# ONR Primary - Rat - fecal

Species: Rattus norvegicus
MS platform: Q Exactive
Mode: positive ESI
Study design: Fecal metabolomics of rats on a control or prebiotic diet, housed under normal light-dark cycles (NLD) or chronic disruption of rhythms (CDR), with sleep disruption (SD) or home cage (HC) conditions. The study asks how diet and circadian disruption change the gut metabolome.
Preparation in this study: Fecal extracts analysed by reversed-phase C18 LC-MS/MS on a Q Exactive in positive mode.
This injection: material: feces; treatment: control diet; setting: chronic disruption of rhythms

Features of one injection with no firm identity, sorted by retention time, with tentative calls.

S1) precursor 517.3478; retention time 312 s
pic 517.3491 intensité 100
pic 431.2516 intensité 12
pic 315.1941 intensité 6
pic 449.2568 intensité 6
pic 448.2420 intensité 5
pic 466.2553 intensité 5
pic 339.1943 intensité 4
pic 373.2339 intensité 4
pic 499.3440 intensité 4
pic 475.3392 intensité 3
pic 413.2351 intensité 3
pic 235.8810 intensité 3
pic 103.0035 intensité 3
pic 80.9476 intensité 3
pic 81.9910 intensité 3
Tentative composition C29H50NaO6+. This scan alone may not settle the call.

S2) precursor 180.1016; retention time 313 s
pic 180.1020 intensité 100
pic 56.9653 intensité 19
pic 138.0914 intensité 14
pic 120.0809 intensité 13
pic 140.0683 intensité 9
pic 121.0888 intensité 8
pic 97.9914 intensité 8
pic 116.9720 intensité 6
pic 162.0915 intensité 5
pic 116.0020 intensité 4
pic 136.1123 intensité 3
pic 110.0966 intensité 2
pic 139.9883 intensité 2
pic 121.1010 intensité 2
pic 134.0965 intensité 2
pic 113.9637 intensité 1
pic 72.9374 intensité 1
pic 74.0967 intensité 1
Composition C10H14NO2+; not identified further. (p = 0.99).
Peak assignments: 180.1020 precursor; 162.0915 C10H12NO+ loss of H2O; 138.0914 C8H12NO+ loss of C2H2O; 136.1123 C9H14N+ loss of CO2; 134.0965 C9H12N+ loss of CH2O2; 121.1010 C9H13+ loss of CHNO2; 121.0888 C8H11N+•; 120.0809 C8H10N+ loss of C2H4O2; 110.0966 C7H12N+ loss of C3H2O2

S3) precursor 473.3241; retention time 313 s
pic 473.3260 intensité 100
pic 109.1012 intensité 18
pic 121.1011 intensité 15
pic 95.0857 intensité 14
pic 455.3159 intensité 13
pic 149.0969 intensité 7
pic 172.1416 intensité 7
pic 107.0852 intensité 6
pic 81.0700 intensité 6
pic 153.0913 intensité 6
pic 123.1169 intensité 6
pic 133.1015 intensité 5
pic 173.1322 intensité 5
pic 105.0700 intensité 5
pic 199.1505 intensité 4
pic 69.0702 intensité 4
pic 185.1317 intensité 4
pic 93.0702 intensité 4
Tentative composition C29H45O5+. This scan alone may not settle the call. (p = 0.87).
Peak assignments: 473.3260 precursor; 455.3159 C29H43O4+ loss of H2O; 173.1322 C13H17+; 153.0913 C9H13O2+; 149.0969 C10H13O+; 133.1015 C10H13+; 123.1169 C9H15+; 121.1011 C9H13+; 109.1012 C8H13+; 107.0852 C8H11+; 105.0700 C8H9+; 95.0857 C7H11+; 93.0702 C7H9+; 81.0700 C6H9+; 69.0702 C5H9+

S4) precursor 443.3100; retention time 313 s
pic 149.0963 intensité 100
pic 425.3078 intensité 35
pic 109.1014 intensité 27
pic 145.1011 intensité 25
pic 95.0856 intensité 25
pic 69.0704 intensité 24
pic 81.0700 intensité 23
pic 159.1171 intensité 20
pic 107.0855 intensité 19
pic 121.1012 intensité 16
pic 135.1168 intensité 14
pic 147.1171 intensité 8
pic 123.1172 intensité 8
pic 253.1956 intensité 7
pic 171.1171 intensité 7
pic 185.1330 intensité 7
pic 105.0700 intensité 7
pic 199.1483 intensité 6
Small ions: 171.1171 C13H15+, 159.1171 C12H15+, 149.0963 C10H13O+, 147.1171 C11H15+, 145.1011 C11H13+, 135.1168 C10H15+, 123.1172 C9H15+, 121.1012 C9H13+, 109.1014 C8H13+, 107.0855 C8H11+, 105.0700 C8H9+, 95.0856 C7H11+, 81.0700 C6H9+, 69.0704 C5H9+. No confident formula. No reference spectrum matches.

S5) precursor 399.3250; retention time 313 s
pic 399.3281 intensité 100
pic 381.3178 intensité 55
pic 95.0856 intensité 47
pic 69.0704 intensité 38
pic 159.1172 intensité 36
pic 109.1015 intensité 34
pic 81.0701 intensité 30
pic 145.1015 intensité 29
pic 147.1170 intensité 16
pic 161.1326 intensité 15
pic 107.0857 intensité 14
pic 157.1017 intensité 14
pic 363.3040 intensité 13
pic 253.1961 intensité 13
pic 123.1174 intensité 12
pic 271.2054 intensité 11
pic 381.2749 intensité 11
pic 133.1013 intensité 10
Composition C27H43O2+; not identified further. (p = 0.99).
Possible structures (probability): CC(CO)C(O)CCC(C)C1CCC2C3C(O)C=C4CC(O)CCC4(C)C3CCC12C as [M+H-2H2O]+ (0.06); CC(CO)CCCC(C)C1C(O)CC2C3C(O)C=C4CC(O)CCC4(C)C3CCC21C as [M+H-2H2O]+ (in silico) (0.05); 1alpha,25-Dihydroxy-previtamin D3, CC1=C(C=CC2=CCCC3(C)C2CCC3C(C)CCCC(C)(C)O)CC(O)CC1O as [M+H-H2O]+ (0.03); CC(CO)CCCC(C)C1CCC2C3C(O)C=C4CC(O)CCC4(C)C3CC(O)C12C as [M+H-2H2O]+ (0.03); other (0.83)
Peak assignments: 399.3281 precursor; 363.3040 C27H39+ loss of 2 H2O; 271.2054 C19H27O+ loss of C8H16O; 253.1961 C19H25+ loss of C8H18O2; 161.1326 C12H17+; 159.1172 C12H15+; 157.1017 C12H13+; 147.1170 C11H15+; 145.1015 C11H13+; 133.1013 C10H13+; 123.1174 C9H15+; 109.1015 C8H13+; 107.0857 C8H11+; 95.0856 C7H11+; 81.0701 C6H9+; 69.0704 C5H9+

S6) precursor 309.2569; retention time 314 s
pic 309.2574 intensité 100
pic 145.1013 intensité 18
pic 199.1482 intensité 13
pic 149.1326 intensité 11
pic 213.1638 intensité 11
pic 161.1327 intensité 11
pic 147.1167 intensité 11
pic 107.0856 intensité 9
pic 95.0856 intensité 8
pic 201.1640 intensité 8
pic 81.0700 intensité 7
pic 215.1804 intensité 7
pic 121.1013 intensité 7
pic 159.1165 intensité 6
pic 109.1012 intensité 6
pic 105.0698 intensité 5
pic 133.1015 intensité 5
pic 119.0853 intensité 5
Tentative composition C23H33+. This scan alone may not settle the call. (p = 0.83).
Peak assignments: 309.2574 precursor; 215.1804 C16H23+ loss of C7H10; 213.1638 C16H21+ loss of C7H12; 201.1640 C15H21+ loss of C8H12; 199.1482 C15H19+ loss of C8H14; 161.1327 C12H17+ loss of C11H16; 159.1165 C12H15+ loss of C11H18; 149.1326 C11H17+ loss of C12H16; 147.1167 C11H15+ loss of C12H18; 145.1013 C11H13+ loss of C12H20; 133.1015 C10H13+ loss of C13H20; 121.1013 C9H13+ loss of C14H20; 119.0853 C9H11+ loss of C14H22; 109.1012 C8H13+; 107.0856 C8H11+; 105.0698 C8H9+; 95.0856 C7H11+; 81.0700 C6H9+

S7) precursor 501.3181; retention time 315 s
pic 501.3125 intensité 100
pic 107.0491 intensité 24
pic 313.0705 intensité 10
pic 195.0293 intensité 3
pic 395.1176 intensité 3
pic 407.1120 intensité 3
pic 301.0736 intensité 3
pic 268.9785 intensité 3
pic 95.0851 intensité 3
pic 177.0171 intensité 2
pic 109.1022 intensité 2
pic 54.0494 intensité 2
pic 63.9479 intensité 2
Small ions: 107.0491 C7H7O+, 95.0851 C7H11+. No confident formula. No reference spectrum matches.

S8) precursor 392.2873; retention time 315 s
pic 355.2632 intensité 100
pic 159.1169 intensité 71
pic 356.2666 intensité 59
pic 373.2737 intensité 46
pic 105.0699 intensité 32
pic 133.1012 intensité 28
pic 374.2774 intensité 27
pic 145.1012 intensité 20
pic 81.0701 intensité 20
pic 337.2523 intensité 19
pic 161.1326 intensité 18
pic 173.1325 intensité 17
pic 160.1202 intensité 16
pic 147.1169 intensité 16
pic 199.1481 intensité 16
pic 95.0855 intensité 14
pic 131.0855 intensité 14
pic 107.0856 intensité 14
Likely formula C24H38O4 ([M+H]+, ion C24H39O4+). The selected precursor is its M+1 isotope peak. (p = 0.76)
